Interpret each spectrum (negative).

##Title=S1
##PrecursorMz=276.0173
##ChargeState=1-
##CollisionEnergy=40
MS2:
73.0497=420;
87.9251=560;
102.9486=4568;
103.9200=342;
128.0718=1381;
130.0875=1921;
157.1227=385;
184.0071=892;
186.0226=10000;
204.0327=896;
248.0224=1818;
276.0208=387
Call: Mass differences fit CO to 248.0224. It comes off at 152 s.

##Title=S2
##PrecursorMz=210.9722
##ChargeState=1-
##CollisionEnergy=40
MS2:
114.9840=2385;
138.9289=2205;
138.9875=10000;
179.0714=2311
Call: Reads as inorganic or metal-containing ion. It comes off at 152 s.

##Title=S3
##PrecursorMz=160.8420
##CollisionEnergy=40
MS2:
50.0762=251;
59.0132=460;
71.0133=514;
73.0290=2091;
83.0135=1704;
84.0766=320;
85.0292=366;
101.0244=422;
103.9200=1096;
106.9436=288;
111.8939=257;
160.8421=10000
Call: Reads as inorganic or metal-containing ion. A better scan would help confirm this. It comes off at 153 s.

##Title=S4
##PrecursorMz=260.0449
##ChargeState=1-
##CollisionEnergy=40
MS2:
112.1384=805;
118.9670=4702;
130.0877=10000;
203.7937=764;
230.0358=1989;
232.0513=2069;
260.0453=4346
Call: Mass differences fit CO to 232.0513, CH2O to 230.0358. It comes off at 153 s.

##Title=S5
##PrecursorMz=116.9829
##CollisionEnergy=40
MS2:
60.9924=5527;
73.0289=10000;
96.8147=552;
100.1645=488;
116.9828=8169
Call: Ion formula C3HO5-; adduct and structure open. A better scan would help confirm this. It comes off at 154 s.

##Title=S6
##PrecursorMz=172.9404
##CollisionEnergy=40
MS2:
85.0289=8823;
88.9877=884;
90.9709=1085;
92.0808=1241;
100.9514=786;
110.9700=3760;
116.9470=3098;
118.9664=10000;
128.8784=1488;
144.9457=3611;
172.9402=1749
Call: Reads as inorganic or metal-containing ion. It comes off at 154 s.

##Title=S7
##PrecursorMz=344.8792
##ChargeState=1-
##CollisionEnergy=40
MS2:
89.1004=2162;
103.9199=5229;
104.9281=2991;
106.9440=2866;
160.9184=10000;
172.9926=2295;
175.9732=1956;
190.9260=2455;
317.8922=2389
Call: Reads as inorganic or metal-containing ion. It comes off at 154 s.

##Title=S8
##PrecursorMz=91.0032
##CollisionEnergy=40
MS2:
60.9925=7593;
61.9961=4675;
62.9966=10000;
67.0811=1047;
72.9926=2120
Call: Mass differences fit H2O to 72.9926, CH2O to 60.9925. It comes off at 155 s.

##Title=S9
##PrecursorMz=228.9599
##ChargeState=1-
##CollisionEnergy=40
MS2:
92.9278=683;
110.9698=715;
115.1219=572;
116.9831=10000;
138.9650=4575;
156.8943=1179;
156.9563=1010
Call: Reads as inorganic or metal-containing ion. It comes off at 155 s.

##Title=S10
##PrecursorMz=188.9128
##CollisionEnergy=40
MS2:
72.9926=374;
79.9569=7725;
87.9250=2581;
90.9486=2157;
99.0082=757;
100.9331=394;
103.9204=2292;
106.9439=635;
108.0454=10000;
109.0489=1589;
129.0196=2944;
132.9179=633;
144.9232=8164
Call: Reads as inorganic or metal-containing ion. It comes off at 155 s.

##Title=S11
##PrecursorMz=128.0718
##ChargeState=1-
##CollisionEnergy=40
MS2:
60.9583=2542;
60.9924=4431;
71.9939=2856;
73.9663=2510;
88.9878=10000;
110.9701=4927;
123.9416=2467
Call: Best ion formula, uncertain: C6H10NO2-. Some main peaks are unassigned, so the spectrum may be mixed. It comes off at 156 s.

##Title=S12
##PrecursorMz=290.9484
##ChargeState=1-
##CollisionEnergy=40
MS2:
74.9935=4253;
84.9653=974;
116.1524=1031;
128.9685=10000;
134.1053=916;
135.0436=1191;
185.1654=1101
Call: Reads as inorganic or metal-containing ion. It comes off at 157 s.

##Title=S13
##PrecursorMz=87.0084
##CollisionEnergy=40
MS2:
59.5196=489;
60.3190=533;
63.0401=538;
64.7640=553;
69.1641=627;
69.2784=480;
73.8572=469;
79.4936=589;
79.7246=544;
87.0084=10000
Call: Ion formula C3H3O3-; adduct and structure open. A better scan would help confirm this. It comes off at 157 s.

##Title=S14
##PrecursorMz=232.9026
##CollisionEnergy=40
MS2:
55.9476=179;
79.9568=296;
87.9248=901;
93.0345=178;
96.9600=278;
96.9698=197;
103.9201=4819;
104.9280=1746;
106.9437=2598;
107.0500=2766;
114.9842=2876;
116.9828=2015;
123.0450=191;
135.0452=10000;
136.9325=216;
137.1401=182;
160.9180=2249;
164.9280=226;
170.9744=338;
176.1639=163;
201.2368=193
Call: Reads as inorganic or metal-containing ion. A better scan would help confirm this. The spectrum may be mixed. It comes off at 158 s.

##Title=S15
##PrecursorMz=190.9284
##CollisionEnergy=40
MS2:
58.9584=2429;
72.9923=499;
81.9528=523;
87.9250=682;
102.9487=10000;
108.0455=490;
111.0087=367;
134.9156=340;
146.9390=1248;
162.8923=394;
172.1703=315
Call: Reads as inorganic or metal-containing ion. It comes off at 159 s.

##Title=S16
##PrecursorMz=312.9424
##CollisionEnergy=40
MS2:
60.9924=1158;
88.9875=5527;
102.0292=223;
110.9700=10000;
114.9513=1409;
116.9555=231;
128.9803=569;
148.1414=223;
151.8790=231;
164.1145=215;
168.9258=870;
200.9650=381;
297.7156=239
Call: Reads as inorganic or metal-containing ion. It comes off at 159 s.

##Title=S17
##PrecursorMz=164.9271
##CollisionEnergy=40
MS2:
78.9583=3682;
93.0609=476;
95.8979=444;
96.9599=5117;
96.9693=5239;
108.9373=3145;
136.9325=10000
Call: Reads as inorganic or metal-containing ion. It comes off at 160 s.

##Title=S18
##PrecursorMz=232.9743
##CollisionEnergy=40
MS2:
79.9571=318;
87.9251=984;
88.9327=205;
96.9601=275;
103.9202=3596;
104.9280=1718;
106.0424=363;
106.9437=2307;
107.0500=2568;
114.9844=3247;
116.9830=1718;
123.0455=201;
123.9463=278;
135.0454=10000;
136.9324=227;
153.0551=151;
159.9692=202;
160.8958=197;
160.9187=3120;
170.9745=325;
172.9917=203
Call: Reads as inorganic or metal-containing ion. A better scan would help confirm this. The spectrum may be mixed. It comes off at 161 s.

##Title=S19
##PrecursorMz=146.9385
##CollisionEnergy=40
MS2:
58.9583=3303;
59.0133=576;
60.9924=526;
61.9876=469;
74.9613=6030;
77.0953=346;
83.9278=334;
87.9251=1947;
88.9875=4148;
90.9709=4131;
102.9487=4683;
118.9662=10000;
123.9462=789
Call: Reads as inorganic or metal-containing ion. The spectrum may be mixed. It comes off at 161 s.

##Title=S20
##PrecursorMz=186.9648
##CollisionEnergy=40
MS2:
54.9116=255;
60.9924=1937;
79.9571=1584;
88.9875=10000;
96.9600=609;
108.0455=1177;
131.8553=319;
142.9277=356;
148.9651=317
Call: Mass differences fit H3PO4 to 88.9875. It comes off at 164 s.

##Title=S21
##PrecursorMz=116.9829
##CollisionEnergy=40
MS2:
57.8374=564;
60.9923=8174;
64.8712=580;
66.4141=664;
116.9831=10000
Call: Likely formula C3H2O5 ([M-H]-, ion C3HO5-). A better scan would help confirm this. It comes off at 164 s.
Possible structures for C3H2O5 [M-H]- (probability): carboxy 2-oxoacetate, O=CC(=O)OC(=O)O 15%; O=C1OC(=O)C(O)O1 (in silico) 10%; 1,2,6,7-tetraoxaspiro[2.4]heptan-4-one, O=C1COOC12OO2 3%; Mesoxalic acid, O=C(O)C(=O)C(=O)O 3%; other 69%
Assigned peaks: 60.9923 CHO3- loss of C2O2; 116.9831 C3HO5- (precursor)

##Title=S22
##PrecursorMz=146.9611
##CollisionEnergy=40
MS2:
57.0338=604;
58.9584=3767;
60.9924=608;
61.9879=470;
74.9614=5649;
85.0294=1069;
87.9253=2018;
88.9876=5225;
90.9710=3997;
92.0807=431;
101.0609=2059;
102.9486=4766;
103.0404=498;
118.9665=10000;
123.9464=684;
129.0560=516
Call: Reads as inorganic or metal-containing ion. The spectrum may be mixed. It comes off at 164 s.

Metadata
Organism or sample type: Canis lupus familiaris
Mass spectrometer: Thermo Q Exactive Orbitrap
This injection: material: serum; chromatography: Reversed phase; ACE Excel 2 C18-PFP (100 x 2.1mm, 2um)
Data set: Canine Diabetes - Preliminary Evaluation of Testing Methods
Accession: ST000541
